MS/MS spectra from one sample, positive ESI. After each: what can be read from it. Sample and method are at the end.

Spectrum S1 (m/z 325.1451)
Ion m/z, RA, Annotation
81.0715, 14, C6H9+
95.0897, 12, 
99.0456, 16, C5H7O2+
111.0448, 12, C6H7O2+
129.0717, 16, C10H9+
152.0629, 16, 
167.0839, 100, C13H11+
177.0718, 28, C14H9+
178.0787, 36, 
179.0846, 47, C14H11+
195.0821, 75, C14H11O+
205.0675, 38, 
207.0862, 13, 
208.1680, 13, 
223.0758, 64, C15H11O2+
224.0813, 25, 
261.1395, 13, 
323.1469, 14, 
Assignment: Likely formula C20H20O4 ([M+H]+, ion C20H21O4+). Confidence 0.79. Retention time: 6.8 min.
Possible structures for C20H20O4 [M+H]+ (probability): diethyl (E)-2,3-diphenylbut-2-enedioate, CCOC(=O)C(=C(C(=O)OCC)c1ccccc1)c1ccccc1: 33%; not listed: 67%

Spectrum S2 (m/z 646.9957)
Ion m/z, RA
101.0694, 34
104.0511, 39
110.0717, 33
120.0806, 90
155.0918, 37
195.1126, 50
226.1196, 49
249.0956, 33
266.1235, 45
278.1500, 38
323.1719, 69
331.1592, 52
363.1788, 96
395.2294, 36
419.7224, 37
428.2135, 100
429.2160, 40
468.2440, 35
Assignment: Fragments with one fitting formula: 101.0694 C4H9N2O+. Retention time: 5.6 min.

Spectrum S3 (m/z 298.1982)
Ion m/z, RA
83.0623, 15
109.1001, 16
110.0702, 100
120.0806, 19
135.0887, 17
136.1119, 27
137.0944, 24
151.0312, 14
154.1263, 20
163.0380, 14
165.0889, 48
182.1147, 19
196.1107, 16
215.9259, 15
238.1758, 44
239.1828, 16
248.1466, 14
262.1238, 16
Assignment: Best ion formula, uncertain: C16H28NO4+. A better scan would help confirm this. Some main peaks are unassigned, so the spectrum may be mixed. Retention time: 5.3 min.

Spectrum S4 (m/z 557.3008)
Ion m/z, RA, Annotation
81.0739, 15, 
95.0870, 16, C7H11+
98.0589, 11, 
109.1019, 30, C8H13+
110.0374, 12, 
111.1181, 22, C8H15+
123.1156, 15, C9H15+
137.1318, 12, C10H17+
172.0978, 11, 
221.2270, 12, C16H29+
239.2375, 81, C16H31O+
240.2401, 15, 
257.2508, 13, 
270.9111, 10, 
313.2752, 100, C19H37O3+
314.2793, 34, 
331.2799, 12, 
376.2461, 11, 
Assignment: A weak lead: SQMG 16:0, C25H48O11S, [M+H]+. Confidence 0.52. Retention time: 6.8 min.

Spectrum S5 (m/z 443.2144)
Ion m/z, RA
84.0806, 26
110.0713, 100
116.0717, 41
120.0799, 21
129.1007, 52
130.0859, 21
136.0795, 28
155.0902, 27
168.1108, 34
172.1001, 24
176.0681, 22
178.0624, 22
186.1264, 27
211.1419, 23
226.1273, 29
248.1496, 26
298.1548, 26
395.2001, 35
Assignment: Fragments with one fitting formula: 116.0717 C5H10NO2+, 84.0806 C5H10N+. Possible markers: 84.0806 (lysine or pipecolate immonium). Retention time: 5.3 min.

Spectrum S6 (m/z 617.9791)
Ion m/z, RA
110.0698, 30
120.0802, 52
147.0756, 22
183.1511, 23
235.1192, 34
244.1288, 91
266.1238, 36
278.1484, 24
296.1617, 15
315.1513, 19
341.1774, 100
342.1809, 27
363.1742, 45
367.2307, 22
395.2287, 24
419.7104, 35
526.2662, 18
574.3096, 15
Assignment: No annotation. Retention time: 5.3 min.

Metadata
Source given for the study: environmental samples
Mass spectrometer: maXis
Preparation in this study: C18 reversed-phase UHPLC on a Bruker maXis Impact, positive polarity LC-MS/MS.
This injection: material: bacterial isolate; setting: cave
Dataset: Cave Bacteria Metabolic Profiling
